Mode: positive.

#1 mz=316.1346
strong (>30%): 316.134 [precursor] 196.090 143.030 [C4H8NaO4+ (C8H15NO3 lost)] 201.060 202.066 [C6H13NNaO5+ (C6H10O2 lost)] 154.080
medium (5-30%): 272.148 [C11H23NNaO5+ (CO2 lost)] 314.084 236.124 [C11H19NNaO3+ (CH4O4 lost)] 280.116 296.069 218.114 197.098 298.118 144.100 [C7H14NO2+ (C5H9NaO5 lost)] 136.054 254.122 [C9H20NO7+ (C3H3Na lost)] 196.061 [C9H10NO4+ (C3H13NaO3 lost)] 158.095 [C11H12N+ (CH11NaO7 lost)] 226.105 297.078 196.135 273.152 203.074 138.056 113.016 184.978 123.057 281.111 98.095 [C6H12N+] 224.032 237.123 296.023 234.088 130.052 162.979
Assignment: Ion C12H23NNaO7+, likely [M+Na]+ of C12H23NO7; structure open. Likely class: Carboxylic acids and derivatives. (p = 0.93). It comes off at 0.4 min.
Ranked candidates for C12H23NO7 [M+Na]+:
- CC(C)CC(NC(C=O)C(O)C(O)C(O)CO)C(=O)O 0.09
- CCC(C)C(NC(C=O)C(O)C(O)C(O)CO)C(=O)O (in silico) 0.08
- something else 0.83

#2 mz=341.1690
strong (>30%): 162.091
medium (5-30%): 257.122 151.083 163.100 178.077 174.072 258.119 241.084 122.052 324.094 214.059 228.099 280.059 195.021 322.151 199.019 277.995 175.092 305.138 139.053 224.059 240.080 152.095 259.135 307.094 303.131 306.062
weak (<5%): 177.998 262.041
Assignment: Tentative formulas, best first: C16H25N2O6+, score 0.10. It comes off at 0.7 min.

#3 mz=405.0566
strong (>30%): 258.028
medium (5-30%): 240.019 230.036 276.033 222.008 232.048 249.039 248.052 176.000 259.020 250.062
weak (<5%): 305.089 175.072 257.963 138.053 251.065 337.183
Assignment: Tentative formulas, best first: C18H17N2O5S2+, score 0.14. It comes off at 1.6 min.

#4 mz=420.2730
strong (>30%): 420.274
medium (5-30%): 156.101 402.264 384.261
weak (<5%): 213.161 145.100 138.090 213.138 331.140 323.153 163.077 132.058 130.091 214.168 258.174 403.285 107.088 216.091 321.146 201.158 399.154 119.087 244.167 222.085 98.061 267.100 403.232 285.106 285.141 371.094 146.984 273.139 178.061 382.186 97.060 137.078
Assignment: Tentative composition C24H38NO5+. It comes off at 2.7 min.

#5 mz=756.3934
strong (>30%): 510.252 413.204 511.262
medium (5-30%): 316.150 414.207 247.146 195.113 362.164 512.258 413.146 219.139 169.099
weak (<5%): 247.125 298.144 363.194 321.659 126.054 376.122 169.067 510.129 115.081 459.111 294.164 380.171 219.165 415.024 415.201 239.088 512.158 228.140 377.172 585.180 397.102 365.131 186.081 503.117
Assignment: No confident match or formula. It comes off at 3.3 min.

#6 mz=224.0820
strong (>30%): 125.013 [C7H6Cl+ (C5H9NO lost)] 127.009
medium (5-30%): 179.059 [C11H12Cl+ (CH3NO lost)] 154.077 207.055 [C12H12ClO+ (NH3 lost)] 165.015 153.072 181.051 167.039 209.051 151.029 [C9H8Cl+ (C3H7NO lost)] 130.079 126.016 141.006 189.044 163.029 [C10H8Cl+ (C2H7NO lost)] 141.065 178.039 138.986 116.057 142.072 208.059
weak (<5%): 145.062 [C10H9O+ (C2H6ClN lost)] 206.067 138.012 144.088 128.063 177.053 115.055 [C9H7+ (C3H8ClNO lost)] 166.004 126.935 162.056 152.065 163.076 129.065 209.012
Assignment: The ion is C12H15ClNO+. A better scan would help confirm this. (p = 0.97). It comes off at 3.4 min.

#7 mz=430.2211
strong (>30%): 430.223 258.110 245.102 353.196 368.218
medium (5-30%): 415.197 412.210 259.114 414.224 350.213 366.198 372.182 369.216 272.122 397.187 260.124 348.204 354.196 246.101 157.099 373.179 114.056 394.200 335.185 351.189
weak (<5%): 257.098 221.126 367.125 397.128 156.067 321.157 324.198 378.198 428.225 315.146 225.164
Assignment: Neutral losses: H2O to 412.210. Fragments with one fitting formula: 114.056 C5H8NO2+. It comes off at 3.6 min.

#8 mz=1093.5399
strong (>30%): 464.281 462.265 478.261 480.276 460.248 482.291
medium (5-30%): 465.283 500.303 514.280 498.287 463.267 496.272 505.272 479.264 516.295 461.251 483.297 481.278 337.248 466.281 515.282 335.236 502.298 501.303 497.276 1015.601 523.288 541.291 1013.584 [C54H90KN2O11S+ (SO3 lost)] 208.065 499.292 536.269
weak (<5%): 506.274 520.301 559.304 1014.577
Assignment: Tentative composition C54H90KN2O14S2+. Another ion of the same compound would help confirm this. (p = 0.56). It comes off at 3.9 min.

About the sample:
Source given for the study: animalia
Instrument: maXis
Preparation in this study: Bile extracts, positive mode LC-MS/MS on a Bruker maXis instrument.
Material: bile
Method: positive mode LC-MS/MS, maXis
Study: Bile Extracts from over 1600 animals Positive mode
